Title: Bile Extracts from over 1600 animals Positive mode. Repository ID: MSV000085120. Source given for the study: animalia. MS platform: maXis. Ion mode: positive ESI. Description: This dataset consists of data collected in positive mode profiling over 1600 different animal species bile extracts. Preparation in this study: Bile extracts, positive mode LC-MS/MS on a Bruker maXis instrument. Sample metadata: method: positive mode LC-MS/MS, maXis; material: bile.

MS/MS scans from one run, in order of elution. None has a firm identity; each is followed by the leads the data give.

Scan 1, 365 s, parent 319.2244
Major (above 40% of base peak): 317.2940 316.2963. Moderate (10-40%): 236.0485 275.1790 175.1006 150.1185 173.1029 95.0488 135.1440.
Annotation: Tentative composition C20H31O3+. A better scan would help confirm this.

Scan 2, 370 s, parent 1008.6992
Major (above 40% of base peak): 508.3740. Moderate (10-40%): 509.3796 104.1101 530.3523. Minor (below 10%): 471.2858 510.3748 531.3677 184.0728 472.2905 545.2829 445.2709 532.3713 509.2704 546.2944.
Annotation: A weak lead: LPC 16:0, C24H50NO7P, [2M+NH4]+. This ion alone may not settle the call.

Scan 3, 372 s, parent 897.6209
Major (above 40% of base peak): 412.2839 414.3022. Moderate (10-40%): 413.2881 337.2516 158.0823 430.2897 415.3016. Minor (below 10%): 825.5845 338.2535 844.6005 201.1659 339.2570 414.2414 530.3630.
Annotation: Ion C52H85N2O10+, likely [M+H]+ of C52H84N2O10; structure open.
Annotated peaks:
158.0823: C7H12NO3+
201.1659: C15H21+
412.2839: C26H38NO3+
414.2414: C28H32NO2+
414.3022: C26H40NO3+
530.3630: C35H48NO3+
844.6005: C49H82NO10+
Chance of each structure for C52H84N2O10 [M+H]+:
CC(CCC(=O)NCC(=O)O)C1CCC2C3C(O)CC4CC(OC(=O)CNC(=O)CCC(C)C5CCC6C7C(O)CC8CC(O)CCC8(C)C7CC(O)C56C)CCC4(C)C3CCC12C (in silico) 0.13
CC(CCC(=O)NCC(=O)OC1CCC2(C)C(C1)CC(O)C1C2CC(O)C2(C)C(C(C)CCC(=O)NCC(=O)O)CCC12)C1CCC2C3CCC4CC(O)CCC4(C)C3CC(O)C12C (in silico) 0.05
other 0.82

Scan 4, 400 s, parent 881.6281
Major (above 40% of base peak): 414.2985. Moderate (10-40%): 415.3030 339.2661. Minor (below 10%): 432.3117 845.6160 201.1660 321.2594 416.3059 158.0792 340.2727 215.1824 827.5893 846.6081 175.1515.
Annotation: [M+H]+ of C52H84N2O9; best candidate, uncertain: CC(CCC(=O)NCC(=O)OC1CCC2(C)C(C1)CC(O)C1C2CCC2(C)C(C(C)CCC(=O)NCC(=O)O)CCC12)C1CCC2C3C(O)CC4CC(O)CCC4(C)C3CCC12C. Class: Steroids and steroid derivatives.
Annotated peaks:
201.1660: C15H21+
414.2985: C26H40NO3+
432.3117: C26H42NO4+
Chance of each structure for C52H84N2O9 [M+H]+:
CC(CCC(=O)NCC(=O)OC1CCC2(C)C(C1)CC(O)C1C2CCC2(C)C(C(C)CCC(=O)NCC(=O)O)CCC12)C1CCC2C3C(O)CC4CC(O)CCC4(C)C3CCC12C 0.52
CC(CCC(=O)NCC(=O)O)C1CCC2C3C(O)CC4CC(OC(=O)CNC(=O)CCC(C)C5CCC6C7CCC8CC(O)CCC8(C)C7CC(O)C56C)CCC4(C)C3CCC12C 0.10
CC(CCC(=O)NCC(=O)OC1CCC2(C)C(CCC3C2CC(O)C2(C)C(C(C)CCC(=O)NCC(=O)O)CCC32)C1)C1CCC2C3CCC4CC(O)CCC4(C)C3CC(O)C12C 0.03
other 0.35

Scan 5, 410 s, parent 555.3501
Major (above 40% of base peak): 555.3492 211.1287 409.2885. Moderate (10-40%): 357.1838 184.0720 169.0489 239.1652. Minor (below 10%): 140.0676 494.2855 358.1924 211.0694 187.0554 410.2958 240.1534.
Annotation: Tentatively CCCCCCCCCC(CC(=O)O)OC(=O)CC(CCCCCCC)OC1OC(C)C(O)C(O)C1O or a related isomer (C28H52O9, [M+Na]+).
Annotated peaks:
211.1287: C10H20NaO3+
239.1652: C14H23O3+
409.2885: C22H42NaO5+
555.3492: precursor
Chance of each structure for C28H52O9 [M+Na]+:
CCCCCCCCCC(CC(=O)O)OC(=O)CC(CCCCCCC)OC1OC(C)C(O)C(O)C1O 0.35
CCCCCCCCCC(CC(=O)OC(CCCCCCC)CC(=O)O)OC1OC(C)C(O)C(O)C1O 0.05
other 0.60

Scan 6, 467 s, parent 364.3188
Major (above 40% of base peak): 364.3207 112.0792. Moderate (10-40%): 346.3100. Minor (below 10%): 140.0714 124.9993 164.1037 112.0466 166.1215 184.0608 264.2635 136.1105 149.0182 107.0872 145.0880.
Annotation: Tentative composition C23H42NO2+.

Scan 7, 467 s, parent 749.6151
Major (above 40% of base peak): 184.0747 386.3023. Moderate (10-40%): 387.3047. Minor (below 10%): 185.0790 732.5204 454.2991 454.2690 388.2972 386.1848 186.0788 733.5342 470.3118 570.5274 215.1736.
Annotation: Tentative composition C41H86N2O7P+.

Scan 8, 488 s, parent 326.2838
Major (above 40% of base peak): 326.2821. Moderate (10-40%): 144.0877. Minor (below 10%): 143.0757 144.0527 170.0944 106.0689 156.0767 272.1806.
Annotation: Tentative composition C23H36N+. A better scan would help confirm this.
